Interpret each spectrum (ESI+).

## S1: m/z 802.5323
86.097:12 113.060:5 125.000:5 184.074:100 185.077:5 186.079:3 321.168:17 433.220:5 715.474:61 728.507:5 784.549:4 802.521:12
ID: Tentative composition C44H78NNaO8P+. Class: Glycerophospholipids. Another ion of the same compound would help confirm this. RT 8.2 min.
Fragment ions: 715.474 C42H68O7P+ loss of C2H10NNaO; 113.060 C6H9O2+; 86.097 C5H12N+

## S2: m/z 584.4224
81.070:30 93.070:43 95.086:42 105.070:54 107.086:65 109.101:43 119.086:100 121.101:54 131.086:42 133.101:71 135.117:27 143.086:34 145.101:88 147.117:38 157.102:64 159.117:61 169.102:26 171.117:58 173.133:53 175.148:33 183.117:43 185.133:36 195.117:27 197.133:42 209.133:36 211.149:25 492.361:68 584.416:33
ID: Small ions: 173.133 C13H17+, 171.117 C13H15+, 169.102 C13H13+, 159.117 C12H15+, 157.102 C12H13+, 147.117 C11H15+, 145.101 C11H13+, 143.086 C11H11+, 135.117 C10H15+, 133.101 C10H13+, 131.086 C10H11+, 121.101 C9H13+, 119.086 C9H11+, 109.101 C8H13+, 107.086 C8H11+, 105.070 C8H9+, 95.086 C7H11+, 93.070 C7H9+, 81.070 C6H9+. RT 8.2 min.

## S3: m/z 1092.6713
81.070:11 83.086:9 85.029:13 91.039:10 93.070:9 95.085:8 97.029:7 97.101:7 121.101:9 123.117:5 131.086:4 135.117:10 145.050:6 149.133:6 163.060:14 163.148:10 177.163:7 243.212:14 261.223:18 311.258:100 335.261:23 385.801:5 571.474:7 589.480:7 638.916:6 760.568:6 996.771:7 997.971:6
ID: Small ions: 163.148 C12H19+, 149.133 C11H17+, 135.117 C10H15+, 123.117 C9H15+, 121.101 C9H13+, 97.101 C7H13+, 97.029 C5H5O2+, 95.085 C7H11+, 93.070 C7H9+, 91.039 C3H7O3+, 85.029 C4H5O2+, 83.086 C6H11+, 81.070 C6H9+. RT 8.3 min.

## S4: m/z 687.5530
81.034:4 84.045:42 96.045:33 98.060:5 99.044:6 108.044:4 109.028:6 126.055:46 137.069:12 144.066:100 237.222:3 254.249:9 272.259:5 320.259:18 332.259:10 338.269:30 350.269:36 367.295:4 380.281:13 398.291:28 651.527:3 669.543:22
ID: C38H75N2O8+; most likely C38H74N2O8 as [M+H]+. No structure assigned. A better scan would help confirm this. RT 8.4 min.
Fragment ions: 669.543 C38H73N2O7+ loss of H2O; 398.291 C22H40NO5+; 350.269 C21H36NO3+; 338.269 C20H36NO3+; 332.259 C21H34NO2+; 320.259 C20H34NO2+; 272.259 C16H34NO2+; 254.249 C16H32NO+; 144.066 C6H10NO3+; 126.055 C6H8NO2+; 109.028 C6H5O2+; 108.044 C6H6NO+; 99.044 C5H7O2+; 98.060 C5H8NO+; 96.045 C5H6NO+; 84.045 C4H6NO+

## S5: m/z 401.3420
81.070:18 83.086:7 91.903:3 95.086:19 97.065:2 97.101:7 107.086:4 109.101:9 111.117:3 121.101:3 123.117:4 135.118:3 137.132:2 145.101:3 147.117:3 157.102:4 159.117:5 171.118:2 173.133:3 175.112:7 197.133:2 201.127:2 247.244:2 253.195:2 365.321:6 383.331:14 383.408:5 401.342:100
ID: Likely 7-Oxocholesterol, CC(C)CCCC(C)C1CCC2C3C(=O)C=C4CC(O)CCC4(C)C3CCC12C or a close isomer (C27H44O2, [M+H]+). RT 8.5 min.
Structure candidates for C27H44O2 [M+H]+, most likely first: 7-Oxocholesterol, CC(C)CCCC(C)C1CCC2C3C(=O)C=C4CC(O)CCC4(C)C3CCC12C (0.44); CC(C)CCCC(C)C1CCC2C3C(=O)C4OC45CCCCC5(C)C3CCC12C (0.06); 7-Dehydrocholesterol 5,6-oxide, CC(C)CCCC(C)C1CCC2C3=CC4OC45CC(O)CCC5(C)C3CCC21C (0.04); something else (0.46)
Fragment ions: 401.342 precursor; 383.331 C27H43O+ loss of H2O; 365.321 C27H41+ loss of 2 H2O; 247.244 C18H31+ loss of C9H14O2; 201.127 C14H17O+; 197.133 C15H17+; 175.112 C12H15O+; 173.133 C13H17+; 171.118 C13H15+; 159.117 C12H15+; 157.102 C12H13+; 147.117 C11H15+; 145.101 C11H13+; 137.132 C10H17+; 135.118 C10H15+; 123.117 C9H15+; 121.101 C9H13+; 111.117 C8H15+; 109.101 C8H13+; 107.086 C8H11+; 97.101 C7H13+; 97.065 C6H9O+; 95.086 C7H11+; 83.086 C6H11+; 81.070 C6H9+

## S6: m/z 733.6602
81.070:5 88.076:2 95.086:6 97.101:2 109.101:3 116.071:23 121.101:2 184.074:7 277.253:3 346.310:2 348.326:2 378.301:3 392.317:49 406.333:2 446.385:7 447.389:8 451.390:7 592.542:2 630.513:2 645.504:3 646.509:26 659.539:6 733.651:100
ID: Small ions: 116.071 C5H10NO2+, 109.101 C8H13+, 95.086 C7H11+, 81.070 C6H9+. RT 8.6 min.

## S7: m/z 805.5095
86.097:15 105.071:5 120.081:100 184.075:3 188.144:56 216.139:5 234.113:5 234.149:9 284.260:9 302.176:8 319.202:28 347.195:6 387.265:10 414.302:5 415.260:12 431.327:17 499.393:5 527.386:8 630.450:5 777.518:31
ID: Tentative composition C46H69N4O8+. RT 8.6 min.
Fragment ions: 777.518 C45H69N4O7+ loss of CO; 431.327 C26H43N2O3+; 415.260 C24H35N2O4+; 414.302 C26H40NO3+; 387.265 C23H35N2O3+; 319.202 C18H27N2O3+; 302.176 C18H24NO3+; 284.260 C17H34NO2+; 234.149 C14H20NO2+; 234.113 C13H16NO3+; 216.139 C14H18NO+; 188.144 C13H18N+; 120.081 C8H10N+; 105.071 C8H9+; 86.097 C5H12N+

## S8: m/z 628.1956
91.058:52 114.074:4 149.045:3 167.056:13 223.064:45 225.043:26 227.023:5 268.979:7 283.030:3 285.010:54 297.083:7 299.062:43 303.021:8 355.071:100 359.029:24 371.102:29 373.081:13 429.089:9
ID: Reads as siloxane background ion. RT 8.7 min.

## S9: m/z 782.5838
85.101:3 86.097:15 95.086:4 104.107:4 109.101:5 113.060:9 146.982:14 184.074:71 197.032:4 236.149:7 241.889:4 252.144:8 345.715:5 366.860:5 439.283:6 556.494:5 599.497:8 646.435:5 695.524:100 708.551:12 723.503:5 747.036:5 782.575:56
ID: Small ions: 109.101 C8H13+, 86.097 C5H12N+. RT 8.7 min.

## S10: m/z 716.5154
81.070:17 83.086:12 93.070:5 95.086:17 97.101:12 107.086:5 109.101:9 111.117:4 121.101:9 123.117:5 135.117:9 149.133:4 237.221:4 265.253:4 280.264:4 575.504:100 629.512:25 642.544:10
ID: Small ions: 135.117 C10H15+, 121.101 C9H13+, 109.101 C8H13+, 97.101 C7H13+, 95.086 C7H11+, 93.070 C7H9+, 83.086 C6H11+, 81.070 C6H9+. RT 8.7 min.

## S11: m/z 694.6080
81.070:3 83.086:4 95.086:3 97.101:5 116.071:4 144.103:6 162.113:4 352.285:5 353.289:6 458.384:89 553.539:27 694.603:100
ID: Small ions: 144.103 C7H14NO2+, 97.101 C7H13+. RT 8.9 min.

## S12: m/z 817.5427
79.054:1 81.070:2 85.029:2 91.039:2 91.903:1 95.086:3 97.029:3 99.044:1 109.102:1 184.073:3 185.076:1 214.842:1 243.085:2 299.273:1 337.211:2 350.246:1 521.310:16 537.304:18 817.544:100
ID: Tentative composition C45H78NaO11+. RT 8.9 min.
Fragment ions: 817.544 precursor; 243.085 C9H16NaO6+; 184.073 C9H12O4+•; 109.102 C8H13+; 99.044 C5H7O2+; 97.029 C5H5O2+; 95.086 C7H11+; 91.039 C3H7O3+; 85.029 C4H5O2+; 81.070 C6H9+; 79.054 C6H7+

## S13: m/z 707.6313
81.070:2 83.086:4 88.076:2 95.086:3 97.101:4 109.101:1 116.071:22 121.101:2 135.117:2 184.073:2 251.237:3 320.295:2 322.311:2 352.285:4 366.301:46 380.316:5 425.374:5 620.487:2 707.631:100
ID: Small ions: 121.101 C9H13+, 116.071 C5H10NO2+, 97.101 C7H13+, 95.086 C7H11+, 83.086 C6H11+. Tentative formulas, best first: C43H83N2O5+ 0.14. RT 8.9 min.

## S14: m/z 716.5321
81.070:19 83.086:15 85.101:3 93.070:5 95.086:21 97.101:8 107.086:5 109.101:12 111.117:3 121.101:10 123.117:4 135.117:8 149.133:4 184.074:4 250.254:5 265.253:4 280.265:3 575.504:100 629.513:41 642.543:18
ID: Small ions: 135.117 C10H15+, 121.101 C9H13+, 109.101 C8H13+, 97.101 C7H13+, 95.086 C7H11+, 93.070 C7H9+, 83.086 C6H11+, 81.070 C6H9+. RT 9.0 min.

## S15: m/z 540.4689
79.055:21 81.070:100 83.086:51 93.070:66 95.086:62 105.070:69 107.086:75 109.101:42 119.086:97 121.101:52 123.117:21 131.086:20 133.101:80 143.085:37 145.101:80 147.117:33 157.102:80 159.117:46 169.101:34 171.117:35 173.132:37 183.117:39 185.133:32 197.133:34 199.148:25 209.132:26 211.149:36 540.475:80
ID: Small ions: 173.132 C13H17+, 171.117 C13H15+, 169.101 C13H13+, 159.117 C12H15+, 157.102 C12H13+, 147.117 C11H15+, 145.101 C11H13+, 143.085 C11H11+, 133.101 C10H13+, 131.086 C10H11+, 123.117 C9H15+, 121.101 C9H13+, 119.086 C9H11+, 109.101 C8H13+, 107.086 C8H11+, 105.070 C8H9+, 95.086 C7H11+, 93.070 C7H9+, 83.086 C6H11+, 81.070 C6H9+, 79.055 C6H7+. RT 9.1 min.

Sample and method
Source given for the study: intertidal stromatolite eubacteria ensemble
MS platform: Q Exactive
Preparation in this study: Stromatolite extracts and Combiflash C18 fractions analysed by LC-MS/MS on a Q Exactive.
Flag: 3
Material: stromatolite
Setting: intertidal pool
Project: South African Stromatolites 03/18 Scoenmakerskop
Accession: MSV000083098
